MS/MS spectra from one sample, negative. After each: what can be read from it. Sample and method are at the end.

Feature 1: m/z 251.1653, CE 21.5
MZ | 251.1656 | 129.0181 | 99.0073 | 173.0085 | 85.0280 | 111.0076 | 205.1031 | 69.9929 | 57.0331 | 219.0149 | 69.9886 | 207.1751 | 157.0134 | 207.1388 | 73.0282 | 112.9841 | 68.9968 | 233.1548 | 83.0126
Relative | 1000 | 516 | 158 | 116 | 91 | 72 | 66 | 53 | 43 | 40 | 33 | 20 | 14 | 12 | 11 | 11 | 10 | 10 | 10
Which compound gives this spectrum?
Ion formula probably C15H23O3-. The spectrum may be mixed. RT 1.4 min.

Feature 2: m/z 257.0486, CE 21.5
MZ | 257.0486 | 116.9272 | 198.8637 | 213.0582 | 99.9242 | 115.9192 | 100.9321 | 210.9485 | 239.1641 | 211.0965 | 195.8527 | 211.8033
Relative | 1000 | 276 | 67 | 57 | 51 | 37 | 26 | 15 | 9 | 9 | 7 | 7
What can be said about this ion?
Reads as inorganic or metal-containing ion. RT 1.4 min.

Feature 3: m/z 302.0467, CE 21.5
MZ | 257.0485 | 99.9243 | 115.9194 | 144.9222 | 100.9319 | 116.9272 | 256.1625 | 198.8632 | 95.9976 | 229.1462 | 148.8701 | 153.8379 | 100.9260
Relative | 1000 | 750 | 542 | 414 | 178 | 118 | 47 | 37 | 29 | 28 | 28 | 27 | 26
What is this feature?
Reads as inorganic or metal-containing ion. RT 1.4 min.

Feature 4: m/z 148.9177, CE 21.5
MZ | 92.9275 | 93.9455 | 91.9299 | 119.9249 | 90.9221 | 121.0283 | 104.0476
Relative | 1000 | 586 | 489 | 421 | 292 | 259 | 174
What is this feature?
Reads as inorganic or metal-containing ion. RT 1.4 min.

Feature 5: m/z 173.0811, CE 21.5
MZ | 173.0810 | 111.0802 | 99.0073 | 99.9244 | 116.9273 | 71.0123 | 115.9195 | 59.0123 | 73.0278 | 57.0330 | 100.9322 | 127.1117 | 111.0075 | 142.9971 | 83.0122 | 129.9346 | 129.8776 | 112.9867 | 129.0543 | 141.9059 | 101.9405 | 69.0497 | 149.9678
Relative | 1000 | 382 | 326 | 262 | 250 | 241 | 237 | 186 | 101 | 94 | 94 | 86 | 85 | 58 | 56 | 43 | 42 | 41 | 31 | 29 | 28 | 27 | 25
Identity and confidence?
Reads as inorganic or metal-containing ion. This scan alone may not settle the call. The spectrum may be mixed. RT 1.4 min.

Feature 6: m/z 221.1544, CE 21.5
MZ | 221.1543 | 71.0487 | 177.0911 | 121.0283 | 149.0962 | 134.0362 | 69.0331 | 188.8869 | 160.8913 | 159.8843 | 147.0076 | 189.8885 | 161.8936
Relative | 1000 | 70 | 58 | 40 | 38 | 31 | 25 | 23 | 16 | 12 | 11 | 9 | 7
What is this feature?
Ion formula probably C14H21O2-. May be an in-source fragment. The spectrum may be mixed. RT 1.4 min.

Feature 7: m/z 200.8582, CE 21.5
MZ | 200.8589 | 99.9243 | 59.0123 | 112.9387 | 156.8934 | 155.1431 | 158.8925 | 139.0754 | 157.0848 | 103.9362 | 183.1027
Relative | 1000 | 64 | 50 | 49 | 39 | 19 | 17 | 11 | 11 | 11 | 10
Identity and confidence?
Reads as inorganic or metal-containing ion. This scan alone may not settle the call. The spectrum may be mixed. RT 1.4 min.

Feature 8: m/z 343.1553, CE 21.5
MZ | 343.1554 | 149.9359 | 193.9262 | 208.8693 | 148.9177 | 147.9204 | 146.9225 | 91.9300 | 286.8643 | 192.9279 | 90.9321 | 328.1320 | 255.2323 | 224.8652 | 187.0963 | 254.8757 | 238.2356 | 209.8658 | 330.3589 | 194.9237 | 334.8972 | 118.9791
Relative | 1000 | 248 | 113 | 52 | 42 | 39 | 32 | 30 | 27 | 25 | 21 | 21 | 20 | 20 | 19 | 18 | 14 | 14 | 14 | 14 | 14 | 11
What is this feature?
Ion formula probably C20H23O5-. This scan alone may not settle the call. The spectrum may be mixed. RT 1.4 min.

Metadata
Sample origin: Solanum lycopersicum
Acquired on: Thermo Q Exactive Plus Orbitrap
Preparation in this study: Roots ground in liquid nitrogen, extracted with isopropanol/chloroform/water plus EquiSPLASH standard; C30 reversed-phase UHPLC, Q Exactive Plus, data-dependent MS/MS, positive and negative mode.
Method: C30 reversed phase, negative mode
Strain: Moneymaker
Extract: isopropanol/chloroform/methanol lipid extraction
Material: roots
Treatment: hypoxia (48 h waterlogging)
Study: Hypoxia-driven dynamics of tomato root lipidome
